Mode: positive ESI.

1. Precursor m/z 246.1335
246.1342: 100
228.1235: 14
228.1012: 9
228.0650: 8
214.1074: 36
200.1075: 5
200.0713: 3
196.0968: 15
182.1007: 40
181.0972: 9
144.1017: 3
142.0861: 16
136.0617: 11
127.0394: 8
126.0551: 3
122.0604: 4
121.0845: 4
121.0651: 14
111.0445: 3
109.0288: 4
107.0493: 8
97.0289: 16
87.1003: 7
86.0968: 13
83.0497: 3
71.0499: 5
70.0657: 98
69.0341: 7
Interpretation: Precursor loses H2O to 228.1235, CH4O to 214.1074. Ion formula C11H20NO5+; adduct and structure open. This scan alone may not settle the call. RT = 16 s

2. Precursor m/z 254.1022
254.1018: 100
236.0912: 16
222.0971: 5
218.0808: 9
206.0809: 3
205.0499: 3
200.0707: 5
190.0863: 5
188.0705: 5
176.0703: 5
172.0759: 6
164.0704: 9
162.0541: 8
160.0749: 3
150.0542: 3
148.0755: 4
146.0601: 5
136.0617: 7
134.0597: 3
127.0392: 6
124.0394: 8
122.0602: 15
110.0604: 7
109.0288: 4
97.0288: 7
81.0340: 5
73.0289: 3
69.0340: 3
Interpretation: Precursor loses H2O to 236.0912, 2 H2O to 218.0808, CH2O2 + H2O to 190.0863, C5H8O4 to 122.0602. Fragment formulas: 164.0704 C9H10NO2+, 122.0602 C7H8NO+. Ion formula C12H16NO5+; adduct and structure open. RT = 17 s

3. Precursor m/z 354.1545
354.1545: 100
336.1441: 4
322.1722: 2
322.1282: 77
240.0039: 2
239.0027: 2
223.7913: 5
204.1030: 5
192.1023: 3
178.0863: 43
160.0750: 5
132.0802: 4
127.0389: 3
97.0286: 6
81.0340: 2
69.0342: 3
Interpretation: Precursor loses CH4O to 322.1282. Peaks explained: 178.0863 C10H12NO2+, 97.0286 C5H5O2+. Ion formula C17H24NO7+; adduct and structure open. RT = 23 s

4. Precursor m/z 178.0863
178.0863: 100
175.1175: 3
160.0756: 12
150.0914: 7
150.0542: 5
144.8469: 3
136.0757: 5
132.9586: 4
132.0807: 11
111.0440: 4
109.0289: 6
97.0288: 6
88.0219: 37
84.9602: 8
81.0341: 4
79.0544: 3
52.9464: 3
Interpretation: Precursor loses H2O to 160.0756, CO to 150.0914, C2H4 to 150.0542, CH2O2 to 132.0807. Fragment formulas: 160.0756 C10H10NO+, 150.0914 C9H12NO+, 132.0807 C9H10N+. Ion formula C10H12NO2+; adduct and structure open. RT = 25 s

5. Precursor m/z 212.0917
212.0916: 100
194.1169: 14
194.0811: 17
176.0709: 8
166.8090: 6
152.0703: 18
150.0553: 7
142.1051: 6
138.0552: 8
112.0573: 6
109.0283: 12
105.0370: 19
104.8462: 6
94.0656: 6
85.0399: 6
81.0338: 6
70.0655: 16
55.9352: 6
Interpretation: Precursor loses H2O to 194.0811, 2 H2O to 176.0709, C2H4O2 to 152.0703. Assigned ions: 194.0811 C10H12NO3+, 152.0703 C8H10NO2+. C10H14NO4+; most likely C10H13NO4 as [M+H]+. No structure assigned. RT = 30 s.
Structure candidates for C10H13NO4 [M+H]+, most likely first: 2-[bis(2-hydroxyethyl)amino]cyclohexa-2,5-diene-1,4-dione, O=C1C=CC(=O)C(N(CCO)CCO)=C1 0.11; not listed 0.89

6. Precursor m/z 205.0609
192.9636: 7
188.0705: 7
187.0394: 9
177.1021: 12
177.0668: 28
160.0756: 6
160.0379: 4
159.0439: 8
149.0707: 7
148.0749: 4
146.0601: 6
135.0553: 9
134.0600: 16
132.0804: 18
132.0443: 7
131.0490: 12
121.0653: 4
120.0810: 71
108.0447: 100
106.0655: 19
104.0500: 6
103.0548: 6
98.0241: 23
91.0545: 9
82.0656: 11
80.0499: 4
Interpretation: Precursor loses CO to 177.0668. Fragment formulas: 177.0668 C9H9N2O2+, 108.0447 C6H6NO+, 98.0241 C4H4NO2+. Ion formula probably C10H9N2O3+. RT = 36 s

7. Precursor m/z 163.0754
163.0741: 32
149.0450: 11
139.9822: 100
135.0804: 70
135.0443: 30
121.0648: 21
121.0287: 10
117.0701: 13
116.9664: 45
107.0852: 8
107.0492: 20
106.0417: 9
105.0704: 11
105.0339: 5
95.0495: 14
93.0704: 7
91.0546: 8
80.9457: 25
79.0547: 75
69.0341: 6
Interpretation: Precursor loses CO to 135.0804, C2H4 to 135.0443, C2H2O to 121.0648, CH2O2 to 117.0701. Ion formula C10H11O2+; adduct and structure open. This ion alone may not settle the call. RT = 37 s

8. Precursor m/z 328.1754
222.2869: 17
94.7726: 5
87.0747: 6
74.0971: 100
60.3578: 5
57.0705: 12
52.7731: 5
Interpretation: Main product ions: 74.0971 C4H12N+, 57.0705 C4H9+. Ion formula probably C16H26NO6+. RT = 38 s

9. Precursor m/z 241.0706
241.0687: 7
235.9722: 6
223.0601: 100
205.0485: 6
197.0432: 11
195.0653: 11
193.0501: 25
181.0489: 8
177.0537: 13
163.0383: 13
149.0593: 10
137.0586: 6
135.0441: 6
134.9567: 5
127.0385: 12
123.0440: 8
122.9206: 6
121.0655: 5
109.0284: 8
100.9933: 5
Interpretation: Precursor loses H2O to 223.0601, CH2O2 to 195.0653, CH2O2 + H2O to 177.0537. Main product ions: 223.0601 C11H11O5+, 195.0653 C10H11O4+, 193.0501 C10H9O4+, 127.0385 C6H7O3+. C11H13O6+; most likely C11H12O6 as [M+H]+. No structure assigned. RT = 40 s

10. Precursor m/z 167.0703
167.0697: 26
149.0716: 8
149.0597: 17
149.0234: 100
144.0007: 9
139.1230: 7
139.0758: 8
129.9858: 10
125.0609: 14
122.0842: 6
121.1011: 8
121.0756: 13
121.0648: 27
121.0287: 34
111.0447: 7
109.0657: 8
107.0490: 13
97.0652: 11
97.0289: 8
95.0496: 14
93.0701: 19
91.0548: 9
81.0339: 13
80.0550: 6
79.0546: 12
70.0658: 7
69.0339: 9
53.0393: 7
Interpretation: Precursor loses H2O to 149.0597, CH2O2 to 121.0648, C2H6O to 121.0287, C2H2O3 to 93.0701. Fragments: 121.0648 C8H9O+, 121.0287 C7H5O2+, 93.0701 C7H9+. Ion formula C9H11O3+; adduct and structure open. RT = 45 s

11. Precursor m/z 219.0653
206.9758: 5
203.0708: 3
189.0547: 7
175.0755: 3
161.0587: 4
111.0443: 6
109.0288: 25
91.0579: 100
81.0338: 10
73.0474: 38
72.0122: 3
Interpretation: Ion formula C12H11O4+; adduct and structure open. This ion alone may not settle the call. Some main peaks are unassigned, so the spectrum may be mixed. RT = 62 s

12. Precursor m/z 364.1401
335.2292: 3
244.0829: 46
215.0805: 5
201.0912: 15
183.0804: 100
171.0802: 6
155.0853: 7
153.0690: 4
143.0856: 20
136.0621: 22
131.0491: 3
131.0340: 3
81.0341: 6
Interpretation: C18H22NO7+; most likely C18H21NO7 as [M+H]+. No structure assigned. This scan alone may not settle the call. RT = 103 s

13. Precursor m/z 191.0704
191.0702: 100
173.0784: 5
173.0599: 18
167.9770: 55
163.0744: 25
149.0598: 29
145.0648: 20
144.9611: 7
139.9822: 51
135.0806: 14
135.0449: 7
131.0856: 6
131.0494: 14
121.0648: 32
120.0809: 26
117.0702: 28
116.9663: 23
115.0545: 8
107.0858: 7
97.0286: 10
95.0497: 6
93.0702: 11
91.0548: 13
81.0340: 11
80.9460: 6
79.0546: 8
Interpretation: Precursor loses H2O to 173.0599, C2H2O to 149.0598, CH2O2 to 145.0648, C2H2O3 to 117.0702. By mass alone: 145.0648 C10H9O+, 135.0806 C9H11O+, 121.0648 C8H9O+, 117.0702 C9H9+, 97.0286 C5H5O2+, 93.0702 C7H9+, 91.0548 C7H7+, 81.0340 C5H5O+. No confident formula. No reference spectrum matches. RT = 108 s

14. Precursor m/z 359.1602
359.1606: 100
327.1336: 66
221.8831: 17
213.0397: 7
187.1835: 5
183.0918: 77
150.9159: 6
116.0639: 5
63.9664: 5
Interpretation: Precursor loses CH4O to 327.1336. Ion formula probably C19H23N2O5+. This scan alone may not settle the call. RT = 118 s

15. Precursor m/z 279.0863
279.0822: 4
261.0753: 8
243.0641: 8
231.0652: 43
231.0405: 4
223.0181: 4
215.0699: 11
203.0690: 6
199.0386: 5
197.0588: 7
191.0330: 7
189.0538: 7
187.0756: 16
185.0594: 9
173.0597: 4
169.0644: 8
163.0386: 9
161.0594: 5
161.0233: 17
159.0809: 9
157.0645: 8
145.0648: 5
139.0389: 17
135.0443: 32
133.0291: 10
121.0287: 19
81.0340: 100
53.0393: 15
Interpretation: Precursor loses CH2O2 + H2O to 215.0699, C6H10O4 to 133.0291. Fragments: 231.0652 C13H11O4+, 135.0443 C8H7O2+, 81.0340 C5H5O+. C14H15O6+; most likely C14H14O6 as [M+H]+. No structure assigned. RT = 123 s

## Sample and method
The study covers: Botrytis cinerea, Bacillus subtilis
Mass spectrometer: Q Exactive HF
This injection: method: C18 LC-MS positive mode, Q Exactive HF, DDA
Study: Botrytis-Bacillus - Interaction
